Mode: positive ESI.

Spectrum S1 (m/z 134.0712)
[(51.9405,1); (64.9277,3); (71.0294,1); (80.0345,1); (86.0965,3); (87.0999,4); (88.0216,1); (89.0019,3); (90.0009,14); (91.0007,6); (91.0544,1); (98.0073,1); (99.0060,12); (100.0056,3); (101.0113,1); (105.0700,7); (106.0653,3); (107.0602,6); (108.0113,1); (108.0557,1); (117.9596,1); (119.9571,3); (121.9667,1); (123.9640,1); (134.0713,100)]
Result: Ion formula C7H8N3+; adduct and structure open. A better scan would help confirm this. Retention time: 6.3 min.

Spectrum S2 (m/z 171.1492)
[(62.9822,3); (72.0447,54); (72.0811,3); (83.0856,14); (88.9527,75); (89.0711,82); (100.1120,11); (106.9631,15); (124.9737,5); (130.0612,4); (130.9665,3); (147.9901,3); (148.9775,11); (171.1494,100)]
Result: Likely formula C9H18N2O ([M+H]+, ion C9H19N2O+). Estimated probability 0.87. Retention time: 6.4 min.
Ranked candidates for C9H18N2O [M+H]+: 0.32 3-Cyclohexyl-1,1-dimethylurea, CN(C)C(=O)NC1CCCCC1; 0.04 1-Cyclohexyl-3-ethylurea, CCNC(=O)NC1CCCCC1; 0.64 other
Peak assignments: 171.1494 C9H19N2O+ precursor; 100.1120 C6H14N+; 89.0711 C3H9N2O+; 83.0856 C6H11+; 72.0447 C3H6NO+

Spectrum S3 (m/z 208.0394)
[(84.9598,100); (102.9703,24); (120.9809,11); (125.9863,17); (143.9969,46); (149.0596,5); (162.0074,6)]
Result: Likely calcium adduct ion: CaC7H10N3O2+. Estimated probability 0.80. Retention time: 6.3 min.

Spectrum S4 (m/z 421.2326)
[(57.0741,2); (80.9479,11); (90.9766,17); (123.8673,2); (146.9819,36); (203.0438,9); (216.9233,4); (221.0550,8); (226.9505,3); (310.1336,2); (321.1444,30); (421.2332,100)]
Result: Likely Tri(butoxyethyl)phosphate, CCCCOCCOP(=O)(OCCOCCCC)OCCOCCCC (C18H39O7P, [M+Na]+). Estimated probability 0.86. Retention time: 6.4 min.
Ranked candidates for C18H39O7P [M+Na]+: 0.86 Tri(butoxyethyl)phosphate, CCCCOCCOP(=O)(OCCOCCCC)OCCOCCCC; 0.14 other
Peak assignments: 421.2332 C18H39NaO7P+ precursor; 321.1444 C12H27NaO6P+; 221.0550 C6H15NaO5P+; 203.0438 C6H13NaO4P+; 146.9819 C2H5NaO4P+

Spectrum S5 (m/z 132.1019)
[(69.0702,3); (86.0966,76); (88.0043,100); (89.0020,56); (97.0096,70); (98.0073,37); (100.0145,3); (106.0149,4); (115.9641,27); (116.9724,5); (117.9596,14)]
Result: Ion formula C6H14NO2+; adduct and structure open. Some main peaks are unassigned, so the spectrum may be mixed. Retention time: 6.4 min.

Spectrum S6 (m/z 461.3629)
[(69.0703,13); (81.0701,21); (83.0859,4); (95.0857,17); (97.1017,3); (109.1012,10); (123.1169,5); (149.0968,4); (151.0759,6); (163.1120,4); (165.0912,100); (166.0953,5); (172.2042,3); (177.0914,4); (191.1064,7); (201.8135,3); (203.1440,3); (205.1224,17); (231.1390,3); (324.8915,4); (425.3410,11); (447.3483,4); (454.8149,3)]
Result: Tentatively 13'-carboxy-alpha-tocopherol, Cc1c(C)c2c(c(C)c1O)CCC(C)(CCCC(C)CCCC(C)CCCC(C)C(=O)O)O2 or a related isomer (C29H48O4, [M+H]+). Estimated probability 0.51. Retention time: 6.3 min.
Ranked candidates for C29H48O4 [M+H]+: 0.32 13'-carboxy-alpha-tocopherol, Cc1c(C)c2c(c(C)c1O)CCC(C)(CCCC(C)CCCC(C)CCCC(C)C(=O)O)O2; 0.68 other
Peak assignments: 447.3483 C28H47O4+; 425.3410 C29H45O2+; 205.1224 C13H17O2+; 191.1064 C12H15O2+; 177.0914 C11H13O2+; 165.0912 C10H13O2+; 151.0759 C9H11O2+; 123.1169 C9H15+; 109.1012 C8H13+; 95.0857 C7H11+; 81.0701 C6H9+; 69.0703 C5H9+

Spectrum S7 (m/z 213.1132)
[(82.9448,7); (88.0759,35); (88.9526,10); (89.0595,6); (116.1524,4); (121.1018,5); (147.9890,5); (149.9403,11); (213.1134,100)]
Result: By mass alone: 121.1018 C9H13+, 89.0595 C4H9O2+, 88.0759 C4H10NO+. Retention time: 6.4 min.

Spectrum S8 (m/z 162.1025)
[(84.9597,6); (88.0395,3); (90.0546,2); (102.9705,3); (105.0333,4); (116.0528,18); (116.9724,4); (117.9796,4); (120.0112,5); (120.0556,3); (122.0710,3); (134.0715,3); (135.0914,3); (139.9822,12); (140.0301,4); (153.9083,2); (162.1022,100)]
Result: Likely inorganic or metal-containing ion. A better scan would help confirm this. Estimated probability 0.78. Retention time: 6.4 min.

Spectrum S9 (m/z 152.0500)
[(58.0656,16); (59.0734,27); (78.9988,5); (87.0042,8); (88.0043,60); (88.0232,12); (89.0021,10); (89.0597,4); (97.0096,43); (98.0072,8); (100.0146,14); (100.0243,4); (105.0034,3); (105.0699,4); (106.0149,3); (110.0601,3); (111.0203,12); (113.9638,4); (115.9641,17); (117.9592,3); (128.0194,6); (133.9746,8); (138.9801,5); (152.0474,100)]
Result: By mass alone: 89.0597 C4H9O2+, 58.0656 C3H8N+. Retention time: 6.5 min.

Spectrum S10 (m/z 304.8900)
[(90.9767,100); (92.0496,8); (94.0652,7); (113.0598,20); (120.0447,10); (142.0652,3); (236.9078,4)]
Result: Likely inorganic or metal-containing ion. Estimated probability 0.80. Retention time: 6.4 min.

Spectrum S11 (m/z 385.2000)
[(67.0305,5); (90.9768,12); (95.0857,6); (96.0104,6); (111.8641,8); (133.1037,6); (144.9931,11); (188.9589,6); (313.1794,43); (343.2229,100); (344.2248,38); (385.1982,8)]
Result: Tentative composition C18H34NaO5S+. This ion alone may not settle the call. Some main peaks are unassigned, so the spectrum may be mixed. Retention time: 6.5 min.

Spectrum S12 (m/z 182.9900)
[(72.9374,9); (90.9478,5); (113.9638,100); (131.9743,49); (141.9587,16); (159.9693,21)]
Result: Likely inorganic or metal-containing ion. Estimated probability 0.80. Retention time: 6.4 min.

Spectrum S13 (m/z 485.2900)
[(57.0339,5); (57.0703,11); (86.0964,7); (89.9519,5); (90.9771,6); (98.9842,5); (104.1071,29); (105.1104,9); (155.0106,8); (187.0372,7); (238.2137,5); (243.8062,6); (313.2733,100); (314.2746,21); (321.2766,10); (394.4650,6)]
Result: Likely the lipid LPG 16:0 (C22H45O9P, [M+H]+). Estimated probability 0.73. Retention time: 6.4 min.
Peak assignments: 313.2733 C19H37O3+; 187.0372 C4H12O6P+; 155.0106 C3H8O5P+; 98.9842 H4O4P+; 57.0703 C4H9+; 57.0339 C3H5O+

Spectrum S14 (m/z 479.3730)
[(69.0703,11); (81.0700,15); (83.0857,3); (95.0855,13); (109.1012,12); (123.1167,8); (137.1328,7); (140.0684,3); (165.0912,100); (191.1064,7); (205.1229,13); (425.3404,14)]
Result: Tentatively Cc1c(C)c2c(c(C)c1O)CCC(C)(CCCC(C)CCCC(C)(O)CCC(O)C(C)(C)O)O2 or a related isomer (C29H50O5, [M+H]+). Estimated probability 0.51. Retention time: 6.3 min.
Ranked candidates for C29H50O5 [M+H]+: 0.12 Cc1c(C)c2c(c(C)c1O)CCC(C)(CCCC(C)CCCC(C)(O)CCC(O)C(C)(C)O)O2; 0.06 CCC(O)C(O)CCC(C)(O)CCCC(C)CCCC1(C)CCc2c(C)c(O)c(C)c(C)c2O1; 0.04 Cc1c(C)c2c(c(C)c1O)CCC(C)(CCCC(CO)CCCC(CO)CCCC(C)CO)O2; 0.78 other
Peak assignments: 425.3404 C29H45O2+; 205.1229 C13H17O2+; 191.1064 C12H15O2+; 165.0912 C10H13O2+; 137.1328 C10H17+; 123.1167 C9H15+; 109.1012 C8H13+; 95.0855 C7H11+; 81.0700 C6H9+; 69.0703 C5H9+

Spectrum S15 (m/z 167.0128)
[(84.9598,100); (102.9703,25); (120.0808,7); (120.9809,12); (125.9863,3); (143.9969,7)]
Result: Likely inorganic or metal-containing ion. Estimated probability 0.80. Retention time: 6.4 min.

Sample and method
Source: Homo sapiens
MS platform: Q Exactive
Preparation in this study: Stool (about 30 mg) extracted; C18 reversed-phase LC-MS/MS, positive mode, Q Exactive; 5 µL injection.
This injection: method: C18 reversed-phase, positive mode, Q Exactive; material: feces; clinical group: inflammatory bowel disease
Study: SEED - Hyperbaric
